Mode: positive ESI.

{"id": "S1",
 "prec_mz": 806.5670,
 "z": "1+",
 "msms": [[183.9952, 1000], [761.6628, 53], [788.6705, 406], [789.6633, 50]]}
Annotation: Best ion formula, uncertain: C46H81NO8P+. A better scan would help confirm this. RT 1062 s.

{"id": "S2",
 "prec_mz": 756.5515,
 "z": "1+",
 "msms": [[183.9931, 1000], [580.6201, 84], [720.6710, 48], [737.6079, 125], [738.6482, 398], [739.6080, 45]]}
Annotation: The ion is C42H79NO8P+. A better scan would help confirm this. RT 1064 s.

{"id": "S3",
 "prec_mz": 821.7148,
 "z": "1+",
 "msms": [[411.4276, 49], [543.0011, 41], [604.6007, 43], [703.6871, 44], [762.6490, 72], [785.6268, 114], [803.7007, 1000, "C58H91O+"], [804.7902, 90], [821.7114, 783, "precursor"]]}
Annotation: Best ion formula, uncertain: C58H93O2+. This ion alone may not settle the call. RT 1087 s.

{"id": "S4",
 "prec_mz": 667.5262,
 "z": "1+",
 "msms": [[97.1007, 405, "C7H13+"], [98.9837, 202, "H4O4P+"], [111.1164, 239, "C8H15+"], [115.0862, 1000], [116.0702, 114], [155.0101, 300, "C3H8O5P+"], [173.0207, 227, "C3H10O6P+"], [269.2834, 216, "C18H37O+"], [322.2370, 130], [323.2407, 111], [361.3200, 115], [379.3314, 391, "C21H48O3P+"], [380.3154, 164], [384.3252, 77], [386.3410, 83], [397.3414, 259], [410.3737, 221], [411.3776, 182]]}
Annotation: Best ion formula, uncertain: C36H76O8P+. RT 1054 s.

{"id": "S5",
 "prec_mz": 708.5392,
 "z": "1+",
 "msms": [[95.0851, 47, "C7H11+"], [133.1010, 50, "C10H13+"], [147.1167, 45, "C11H15+"], [235.2056, 47, "C16H27O+"], [252.2320, 363, "C16H30NO+"], [259.2417, 120, "C19H31+"], [276.2682, 1000, "C19H34N+"], [277.2715, 67], [294.2788, 116, "C19H36NO+"], [318.2787, 54, "C21H36NO+"], [330.2789, 41, "C22H36NO+"], [348.2893, 125, "C22H38NO2+"], [482.4713, 176, "C34H60N+"], [498.4668, 128, "C34H60NO+"], [510.4664, 270, "C35H60NO+"], [512.4822, 57, "C35H62NO+"], [528.4766, 113, "C35H62NO2+"], [530.4929, 42, "C35H64NO2+"]]}
Annotation: Tentatively the lipid HexCer 35:4;O2 (C41H73NO8, [M+H]+). RT 1060 s.

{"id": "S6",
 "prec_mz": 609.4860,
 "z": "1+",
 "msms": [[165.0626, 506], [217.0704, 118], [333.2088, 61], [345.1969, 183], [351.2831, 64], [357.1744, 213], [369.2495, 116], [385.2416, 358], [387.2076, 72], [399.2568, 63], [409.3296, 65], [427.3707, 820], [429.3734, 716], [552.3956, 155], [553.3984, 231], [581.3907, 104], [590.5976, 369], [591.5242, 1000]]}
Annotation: Best ion formula, uncertain: C40H65O4+. A better scan would help confirm this. Some main peaks are unassigned, so the spectrum may be mixed. RT 1037 s.

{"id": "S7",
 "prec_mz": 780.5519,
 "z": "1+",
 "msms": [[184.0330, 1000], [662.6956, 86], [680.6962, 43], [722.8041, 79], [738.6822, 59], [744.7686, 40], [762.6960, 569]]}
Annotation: Best ion formula, uncertain: C44H79NO8P+. A better scan would help confirm this. RT 1038 s.

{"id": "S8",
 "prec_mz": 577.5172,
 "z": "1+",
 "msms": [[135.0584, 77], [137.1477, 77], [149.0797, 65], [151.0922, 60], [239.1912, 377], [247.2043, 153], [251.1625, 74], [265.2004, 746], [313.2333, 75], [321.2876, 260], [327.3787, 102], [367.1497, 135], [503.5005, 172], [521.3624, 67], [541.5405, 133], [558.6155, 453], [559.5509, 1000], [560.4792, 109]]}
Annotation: Best ion formula, uncertain: C37H69O4+. A better scan would help confirm this. RT 1062 s.

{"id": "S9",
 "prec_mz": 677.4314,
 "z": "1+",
 "msms": [[147.0802, 45, "C10H11O+"], [203.1427, 70, "C14H19O+"], [359.1400, 79, "C20H24O4P+"], [415.2024, 436, "C24H32O4P+"], [453.1819, 81, "C26H30O5P+"], [471.2649, 139, "C28H40O4P+"], [491.2337, 192, "C30H36O4P+"], [495.2648, 110, "C30H40O4P+"], [509.2439, 378, "C30H38O5P+"], [547.2963, 367, "C34H44O4P+"], [551.3282, 73, "C34H48O4P+"], [565.3067, 1000, "C34H46O5P+"], [603.3588, 354, "C38H52O4P+"], [621.3690, 735, "C38H54O5P+"], [659.4211, 260, "C42H60O4P+"], [677.4302, 182, "precursor"]]}
Annotation: Best ion formula, uncertain: C42H62O5P+. RT 1035 s.

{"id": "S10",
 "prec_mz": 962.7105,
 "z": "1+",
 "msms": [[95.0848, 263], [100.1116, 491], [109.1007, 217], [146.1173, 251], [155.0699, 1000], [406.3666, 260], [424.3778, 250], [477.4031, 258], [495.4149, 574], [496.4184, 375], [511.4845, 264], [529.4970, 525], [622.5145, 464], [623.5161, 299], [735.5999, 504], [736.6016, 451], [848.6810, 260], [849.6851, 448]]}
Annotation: By mass alone: 155.0699 C8H11O3+, 146.1173 C7H16NO2+, 109.1007 C8H13+, 100.1116 C6H14N+, 95.0848 C7H11+. RT 1052 s.

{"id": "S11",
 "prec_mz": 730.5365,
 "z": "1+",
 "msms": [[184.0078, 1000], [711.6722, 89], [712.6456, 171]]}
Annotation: Best ion formula, uncertain: C40H77NO8P+. RT 1035 s.

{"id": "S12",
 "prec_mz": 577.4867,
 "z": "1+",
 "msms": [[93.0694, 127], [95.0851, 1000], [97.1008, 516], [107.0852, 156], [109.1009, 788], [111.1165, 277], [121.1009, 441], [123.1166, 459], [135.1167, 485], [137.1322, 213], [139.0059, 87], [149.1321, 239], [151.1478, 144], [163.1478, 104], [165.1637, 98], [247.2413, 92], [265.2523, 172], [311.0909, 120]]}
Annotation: By mass alone: 165.1637 C12H21+, 163.1478 C12H19+, 151.1478 C11H19+, 149.1321 C11H17+, 137.1322 C10H17+, 135.1167 C10H15+, 123.1166 C9H15+, 121.1009 C9H13+, 111.1165 C8H15+, 109.1009 C8H13+, 107.0852 C8H11+, 97.1008 C7H13+, 95.0851 C7H11+, 93.0694 C7H9+. RT 1052 s.

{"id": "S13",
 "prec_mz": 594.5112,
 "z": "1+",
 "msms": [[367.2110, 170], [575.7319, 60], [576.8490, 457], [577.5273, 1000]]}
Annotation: Reads as inorganic or metal-containing ion. RT 1044 s.

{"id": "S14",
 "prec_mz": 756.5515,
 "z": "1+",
 "msms": [[184.0155, 1000, "C7H7NO3P+"], [737.6620, 62], [738.6854, 231]]}
Annotation: Tentatively the lipid PC 34:3 (C42H78NO8P, [M+H]+). A better scan would help confirm this. RT 1086 s.

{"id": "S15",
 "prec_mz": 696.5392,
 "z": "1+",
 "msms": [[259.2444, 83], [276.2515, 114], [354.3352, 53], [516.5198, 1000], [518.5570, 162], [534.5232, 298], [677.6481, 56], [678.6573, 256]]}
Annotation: Reads as inorganic or metal-containing ion. RT 1044 s.

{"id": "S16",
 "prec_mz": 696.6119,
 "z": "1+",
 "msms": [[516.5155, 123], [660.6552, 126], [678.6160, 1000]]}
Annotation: The ion is C42H82NO6+. A better scan would help confirm this. Some main peaks are unassigned, so the spectrum may be mixed. RT 1085 s.

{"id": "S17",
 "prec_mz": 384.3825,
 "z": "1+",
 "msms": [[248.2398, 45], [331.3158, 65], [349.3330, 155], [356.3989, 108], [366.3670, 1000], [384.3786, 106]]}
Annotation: Best ion formula, uncertain: C24H50NO2+. RT 1085 s.

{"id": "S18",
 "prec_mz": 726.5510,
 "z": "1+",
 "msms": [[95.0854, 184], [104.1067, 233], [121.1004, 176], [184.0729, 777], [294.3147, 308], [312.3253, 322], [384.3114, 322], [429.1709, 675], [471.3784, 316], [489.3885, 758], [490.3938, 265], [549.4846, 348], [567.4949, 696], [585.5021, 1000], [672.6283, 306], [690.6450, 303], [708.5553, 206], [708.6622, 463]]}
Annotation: By mass alone: 121.1004 C9H13+, 104.1067 C5H14NO+, 95.0854 C7H11+. Commonly read as 104.1067 (choline), though other structures fit. RT 1062 s.

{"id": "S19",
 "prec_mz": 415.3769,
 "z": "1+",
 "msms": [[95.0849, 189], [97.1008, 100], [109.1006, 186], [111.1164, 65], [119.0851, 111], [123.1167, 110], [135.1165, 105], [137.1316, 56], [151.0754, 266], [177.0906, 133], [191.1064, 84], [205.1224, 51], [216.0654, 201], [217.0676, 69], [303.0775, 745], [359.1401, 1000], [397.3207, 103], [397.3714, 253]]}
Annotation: Ion C25H51O4+, likely [M+H]+ of C25H50O4; structure open. RT 1040 s.

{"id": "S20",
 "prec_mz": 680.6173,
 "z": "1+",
 "msms": [[95.0851, 47, "C7H11+"], [109.1009, 42, "C8H13+"], [121.1009, 44, "C9H13+"], [135.1166, 44, "C10H15+"], [252.2683, 95, "C17H34N+"], [262.2523, 47, "C18H32N+"], [264.2680, 418, "C18H34N+"], [265.2520, 204, "C18H33O+"], [282.2786, 1000, "C18H36NO+"], [300.2891, 500, "C18H38NO2+"], [318.2997, 63, "C18H40NO3+"], [404.3513, 49], [539.5216, 42], [626.5872, 67, "C42H76NO2+"], [644.5962, 375, "C42H78NO3+"], [662.6073, 773, "C42H80NO4+"]]}
Annotation: Probably Cer 42:2;O4, C42H81NO5, as [M+H]+. RT 1048 s.

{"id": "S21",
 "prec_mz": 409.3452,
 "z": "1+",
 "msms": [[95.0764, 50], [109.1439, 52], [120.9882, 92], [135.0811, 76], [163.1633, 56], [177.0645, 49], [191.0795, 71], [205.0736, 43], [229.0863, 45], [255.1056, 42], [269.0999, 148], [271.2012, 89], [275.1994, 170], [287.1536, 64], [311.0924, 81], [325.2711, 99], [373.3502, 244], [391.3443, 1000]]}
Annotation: The ion is C29H45O+. A better scan would help confirm this. Some main peaks are unassigned, so the spectrum may be mixed. RT 1049 s.

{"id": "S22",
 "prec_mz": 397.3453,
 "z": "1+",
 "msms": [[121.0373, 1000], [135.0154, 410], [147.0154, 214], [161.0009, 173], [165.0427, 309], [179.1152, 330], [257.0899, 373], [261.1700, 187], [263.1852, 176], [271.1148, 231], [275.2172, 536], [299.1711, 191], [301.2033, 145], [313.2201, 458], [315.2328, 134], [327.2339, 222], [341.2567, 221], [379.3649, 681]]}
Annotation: Best ion formula, uncertain: C28H45O+. A better scan would help confirm this. Some main peaks are unassigned, so the spectrum may be mixed. RT 1031 s.

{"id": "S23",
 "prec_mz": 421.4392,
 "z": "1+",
 "msms": [[95.0851, 1000, "C7H11+"], [97.1007, 442, "C7H13+"], [109.1008, 869, "C8H13+"], [111.1164, 224, "C8H15+"], [123.1165, 377, "C9H15+"], [125.1321, 58, "C9H17+"], [137.1323, 121, "C10H17+"], [151.1478, 82, "C11H19+"], [155.0700, 111], [165.1635, 92, "C12H21+"], [169.1584, 54, "C11H21O+"], [183.1741, 181, "C12H23O+"], [211.2053, 47, "C14H27O+"], [403.4285, 139, "C29H55+"]]}
Annotation: Ion C29H57O+, likely [M+H]+ of C29H56O; structure open. RT 1042 s.
Chance of each structure for C29H56O [M+H]+: nonacos-10-en-2-one, CCCCCCCCCCCCCCCCCCC=CCCCCCCCC(C)=O: 0.18 | none of these: 0.82

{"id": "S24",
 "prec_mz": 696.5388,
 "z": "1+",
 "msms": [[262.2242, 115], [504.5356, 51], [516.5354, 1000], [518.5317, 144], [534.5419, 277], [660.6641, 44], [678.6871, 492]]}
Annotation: Reads as inorganic or metal-containing ion. RT 1076 s.

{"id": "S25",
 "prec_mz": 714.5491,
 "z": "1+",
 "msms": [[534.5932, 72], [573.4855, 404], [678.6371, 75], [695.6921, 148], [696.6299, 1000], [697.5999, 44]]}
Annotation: Best ion formula, uncertain: C40H76NO9+. A better scan would help confirm this. Some main peaks are unassigned, so the spectrum may be mixed. RT 1078 s.

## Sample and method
Source given for the study: soil microbial community
Acquired on: LTQ Orbitrap Velos Pro
Study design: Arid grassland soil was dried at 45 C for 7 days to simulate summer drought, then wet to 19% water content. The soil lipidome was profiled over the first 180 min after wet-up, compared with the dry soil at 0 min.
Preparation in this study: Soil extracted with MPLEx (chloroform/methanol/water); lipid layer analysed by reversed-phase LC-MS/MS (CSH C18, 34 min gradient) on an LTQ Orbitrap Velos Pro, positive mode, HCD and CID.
Material: arid grassland soil
Treatment: dry soil, no rewetting
Method: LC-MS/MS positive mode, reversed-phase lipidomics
Time: 0 min after wet-up
Project: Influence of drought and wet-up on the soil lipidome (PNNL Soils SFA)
